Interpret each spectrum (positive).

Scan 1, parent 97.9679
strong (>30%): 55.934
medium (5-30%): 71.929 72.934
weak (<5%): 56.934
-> Likely inorganic or metal-containing ion. RT = 0.3 min

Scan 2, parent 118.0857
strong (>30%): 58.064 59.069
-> Composition C5H12NO2+; not identified further. This scan alone may not settle the call. RT = 0.3 min.
Peak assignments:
- m/z 58.064 C3H8N+ (C2H4O2 lost)

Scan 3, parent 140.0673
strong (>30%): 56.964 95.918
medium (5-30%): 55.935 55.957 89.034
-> Composition C5H11NNaO2+; not identified further. Another ion of the same compound would help confirm this. Some main peaks are unassigned, so the spectrum may be mixed. RT = 0.3 min

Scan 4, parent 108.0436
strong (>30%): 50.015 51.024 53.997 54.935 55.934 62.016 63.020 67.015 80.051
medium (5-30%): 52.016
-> Composition C6H6NO+; not identified further. RT = 0.4 min.
Peak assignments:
- m/z 51.024 C4H3+ (C2H3NO lost)
- m/z 52.016 C3H2N+ (C3H4O lost)
- m/z 53.997 C2NO+ (C4H6 lost)
- m/z 80.051 C5H6N+ (CO lost)

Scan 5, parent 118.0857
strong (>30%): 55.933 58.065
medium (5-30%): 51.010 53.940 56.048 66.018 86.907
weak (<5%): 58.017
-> Composition C5H12NO2+; not identified further. This scan alone may not settle the call. Some main peaks are unassigned, so the spectrum may be mixed. RT = 0.4 min

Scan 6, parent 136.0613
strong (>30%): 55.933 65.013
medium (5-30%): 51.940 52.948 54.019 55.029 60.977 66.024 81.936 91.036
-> Composition C5H6N5+; not identified further. This scan alone may not settle the call. Some main peaks are unassigned, so the spectrum may be mixed. RT = 0.4 min

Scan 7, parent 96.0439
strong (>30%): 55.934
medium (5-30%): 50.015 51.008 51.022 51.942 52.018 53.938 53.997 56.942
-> Tentative composition C5H6NO+. Some main peaks are unassigned, so the spectrum may be mixed. RT = 0.4 min

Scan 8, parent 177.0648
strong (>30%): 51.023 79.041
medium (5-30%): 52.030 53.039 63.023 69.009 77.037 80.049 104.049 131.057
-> Likely formula C9H8N2O2 ([M+H]+, ion C9H9N2O2+). This scan alone may not settle the call. RT = 0.5 min.
Peak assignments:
- m/z 51.023 C4H3+
- m/z 53.039 C4H5+
- m/z 63.023 C5H3+
- m/z 69.009 C2HN2O+
- m/z 77.037 C6H5+
- m/z 80.049 C5H6N+ (C4H3NO2 lost)
- m/z 104.049 C7H6N+ (C2H3NO2 lost)

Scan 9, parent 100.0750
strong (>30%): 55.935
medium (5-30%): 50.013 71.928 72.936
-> Tentative composition C5H10NO+. Some main peaks are unassigned, so the spectrum may be mixed. RT = 0.5 min

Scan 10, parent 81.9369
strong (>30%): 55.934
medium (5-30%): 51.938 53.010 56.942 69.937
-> Likely inorganic or metal-containing ion. RT = 0.6 min

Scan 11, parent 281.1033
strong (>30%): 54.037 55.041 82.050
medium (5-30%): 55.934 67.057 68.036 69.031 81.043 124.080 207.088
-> Composition C18H14N2Na+; not identified further. Another ion of the same compound would help confirm this. RT = 0.6 min

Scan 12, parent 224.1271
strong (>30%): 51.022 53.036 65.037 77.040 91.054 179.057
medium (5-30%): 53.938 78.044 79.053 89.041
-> Composition C12H18NO3+; not identified further. This scan alone may not settle the call. RT = 0.7 min

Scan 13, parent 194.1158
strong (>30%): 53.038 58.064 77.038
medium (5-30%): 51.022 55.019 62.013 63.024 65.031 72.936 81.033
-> Likely formula C11H15NO2 ([M+H]+, ion C11H16NO2+). RT = 0.7 min.
Peak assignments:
- m/z 51.022 C4H3+
- m/z 53.038 C4H5+
- m/z 58.064 C3H8N+
- m/z 63.024 C5H3+
- m/z 77.038 C6H5+
- m/z 81.033 C5H5O+

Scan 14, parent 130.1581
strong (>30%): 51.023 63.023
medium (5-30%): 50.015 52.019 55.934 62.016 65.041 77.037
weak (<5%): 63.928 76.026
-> Composition C8H20N+; not identified further. RT = 0.9 min

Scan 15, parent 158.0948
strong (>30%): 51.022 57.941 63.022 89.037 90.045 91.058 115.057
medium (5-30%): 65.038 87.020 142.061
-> Candidate ion formulas, none certain: C11H12N+ (49% of fragment height). Top candidate: [M+H]+ of C11H11N. Under C11H12N+: main product ions: 89.037 C7H5+, 65.038 C5H5+, 63.022 C5H3+, 51.022 C4H3+. RT = 0.9 min

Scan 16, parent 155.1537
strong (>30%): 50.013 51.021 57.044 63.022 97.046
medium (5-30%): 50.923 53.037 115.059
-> Tentative composition C9H19N2+. RT = 1.0 min.
Peak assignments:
- m/z 51.021 C4H3+
- m/z 53.037 C4H5+
- m/z 57.044 C2H5N2+ (C7H14 lost)
- m/z 63.022 C5H3+ (C4H16N2 lost)

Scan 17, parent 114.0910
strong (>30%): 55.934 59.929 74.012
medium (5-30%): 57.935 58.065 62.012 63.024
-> Tentative composition C6H12NO+. This scan alone may not settle the call. Some main peaks are unassigned, so the spectrum may be mixed. RT = 1.0 min

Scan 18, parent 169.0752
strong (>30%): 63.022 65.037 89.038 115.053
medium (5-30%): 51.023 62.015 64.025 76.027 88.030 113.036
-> Tentatively Norharman, c1ccc2c(c1)[nH]c1cnccc12 (C11H8N2, [M+H]+). RT = 1.0 min.
Chance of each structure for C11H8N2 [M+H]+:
- Norharman, c1ccc2c(c1)[nH]c1cnccc12 (0.53)
- C1=Cc2c[nH]c3cccc(c23)C=N1 (0.04)
- other (0.43)
Peak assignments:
- m/z 51.023 C4H3+
- m/z 63.022 C5H3+
- m/z 65.037 C5H5+
- m/z 89.038 C7H5+ (C4H4N2 lost)
- m/z 115.053 C9H7+ (C2H2N2 lost)

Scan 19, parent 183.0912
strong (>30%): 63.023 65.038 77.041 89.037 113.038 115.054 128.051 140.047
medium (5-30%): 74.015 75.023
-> Tentatively Harman, Cc1nccc2c1[nH]c1ccccc12 (C12H10N2, [M+H]+). RT = 1.1 min.
Chance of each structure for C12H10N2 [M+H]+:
- Harman, Cc1nccc2c1[nH]c1ccccc12 (0.53)
- Marinoquinoline A, Cc1nc2ccccc2c2cc[nH]c12 (0.03)
- other (0.44)
Peak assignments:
- m/z 63.023 C5H3+
- m/z 65.038 C5H5+
- m/z 89.037 C7H5+ (C5H6N2 lost)
- m/z 113.038 C9H5+ (C3H6N2 lost)
- m/z 115.054 C9H7+ (C3H4N2 lost)

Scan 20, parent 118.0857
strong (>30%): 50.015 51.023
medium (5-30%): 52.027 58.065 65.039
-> Tentative composition C5H12NO2+. Likely class: Carboxylic acids and derivatives. RT = 1.1 min.
Peak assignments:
- m/z 51.023 C4H3+ (CH9NO2 lost)
- m/z 58.065 C3H8N+ (C2H4O2 lost)
- m/z 65.039 C5H5+ (2 H2O + NH3 lost)

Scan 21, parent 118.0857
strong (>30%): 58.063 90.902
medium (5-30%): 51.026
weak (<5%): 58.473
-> Composition C5H12NO2+; not identified further. RT = 1.2 min.
Peak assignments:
- m/z 58.063 C3H8N+ (C2H4O2 lost)

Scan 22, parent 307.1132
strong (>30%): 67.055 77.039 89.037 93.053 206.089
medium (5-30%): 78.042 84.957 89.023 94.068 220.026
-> Fragments with one fitting formula: 89.023 C3H5O3+, 77.039 C6H5+, 67.055 C5H7+. RT = 1.2 min

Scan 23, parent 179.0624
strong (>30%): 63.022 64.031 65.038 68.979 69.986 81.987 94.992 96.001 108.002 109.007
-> Tentatively N,N-dimethyl-1,3-benzothiazol-2-amine, CN(C)c1nc2ccccc2s1 (C9H10N2S, [M+H]+). This scan alone may not settle the call. RT = 1.2 min.
Chance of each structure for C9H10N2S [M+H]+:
- N,N-dimethyl-1,3-benzothiazol-2-amine, CN(C)c1nc2ccccc2s1 (0.57)
- other (0.43)
Peak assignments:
- m/z 63.022 C5H3+
- m/z 65.038 C5H5+
- m/z 68.979 C3HS+

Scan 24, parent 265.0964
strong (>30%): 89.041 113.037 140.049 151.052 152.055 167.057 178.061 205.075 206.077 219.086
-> Composition C16H13N2O2+; not identified further. This scan alone may not settle the call. Some main peaks are unassigned, so the spectrum may be mixed. RT = 1.3 min

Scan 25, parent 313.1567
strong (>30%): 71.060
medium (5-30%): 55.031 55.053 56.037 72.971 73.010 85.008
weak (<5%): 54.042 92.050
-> Fragments with one fitting formula: 71.060 C3H7N2+, 55.053 C4H7+. Candidate ion formulas, none certain: C15H25N2O3S+ (71% of fragment height). RT = 1.3 min

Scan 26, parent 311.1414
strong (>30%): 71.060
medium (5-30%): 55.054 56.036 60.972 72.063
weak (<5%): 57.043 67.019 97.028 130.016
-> Fragments with one fitting formula: 71.060 C3H7N2+, 55.054 C4H7+. Candidate ion formulas, none certain: C15H23N2O3S+ (71% of fragment height). RT = 1.3 min

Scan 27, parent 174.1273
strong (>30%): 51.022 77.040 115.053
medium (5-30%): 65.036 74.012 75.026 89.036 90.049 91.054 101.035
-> Tentatively 2,2,4-Trimethyl-1,2-dihydroquinoline, CC1=CC(C)(C)Nc2ccccc21 (C12H15N, [M+H]+). RT = 1.3 min.
Chance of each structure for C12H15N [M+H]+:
- 2,2,4-Trimethyl-1,2-dihydroquinoline, CC1=CC(C)(C)Nc2ccccc21 (0.55)
- other (0.45)
Peak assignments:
- m/z 51.022 C4H3+
- m/z 77.040 C6H5+ (C6H11N lost)
- m/z 91.054 C7H7+ (C5H9N lost)
- m/z 115.053 C9H7+ (C3H9N lost)

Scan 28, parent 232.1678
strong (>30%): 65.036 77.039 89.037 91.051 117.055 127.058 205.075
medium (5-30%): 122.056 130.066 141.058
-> Fragments with one fitting formula: 77.039 C6H5+. RT = 1.4 min

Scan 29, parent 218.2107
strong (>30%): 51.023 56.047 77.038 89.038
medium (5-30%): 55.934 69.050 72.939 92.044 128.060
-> Tentative composition C12H28NO2+. RT = 1.4 min

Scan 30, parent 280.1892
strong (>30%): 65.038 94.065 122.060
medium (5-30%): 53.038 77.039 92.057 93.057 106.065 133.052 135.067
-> Likely formula C16H25NO3 ([M+H]+, ion C16H26NO3+). Likely class: Pyridines and derivatives. RT = 1.4 min.
Peak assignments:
- m/z 53.038 C4H5+
- m/z 65.038 C5H5+
- m/z 77.039 C6H5+
- m/z 94.065 C6H8N+
- m/z 106.065 C7H8N+
- m/z 122.060 C7H8NO+

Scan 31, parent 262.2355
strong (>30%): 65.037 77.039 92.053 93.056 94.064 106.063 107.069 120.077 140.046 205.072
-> Tentative composition C14H32NO3+. This scan alone may not settle the call. RT = 1.4 min

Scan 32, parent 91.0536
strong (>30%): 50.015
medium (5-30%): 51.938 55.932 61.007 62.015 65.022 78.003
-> Composition C7H7+; not identified further. This scan alone may not settle the call. RT = 1.4 min

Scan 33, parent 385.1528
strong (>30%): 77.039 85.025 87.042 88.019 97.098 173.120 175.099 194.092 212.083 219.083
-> Fragments with one fitting formula: 87.042 C4H7O2+, 77.039 C6H5+. RT = 1.5 min

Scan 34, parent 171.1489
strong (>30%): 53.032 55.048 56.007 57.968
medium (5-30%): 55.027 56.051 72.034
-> Composition C9H19N2O+; not identified further. This scan alone may not settle the call. Some main peaks are unassigned, so the spectrum may be mixed. RT = 1.5 min

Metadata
Organism or sample type: Antarctic bacteria
Mass spectrometer: Agilent QTOF
Preparation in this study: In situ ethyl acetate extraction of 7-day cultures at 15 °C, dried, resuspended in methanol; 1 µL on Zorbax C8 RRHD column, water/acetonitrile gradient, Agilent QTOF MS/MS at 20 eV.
Run details: medium: ISP4; treatment: lipopolysaccharide (LPS)
Data set: Genomic and metabolomic analysis of Antarctic bacteria revealed culture and elicitation conditions for the production of antimicrobial compounds
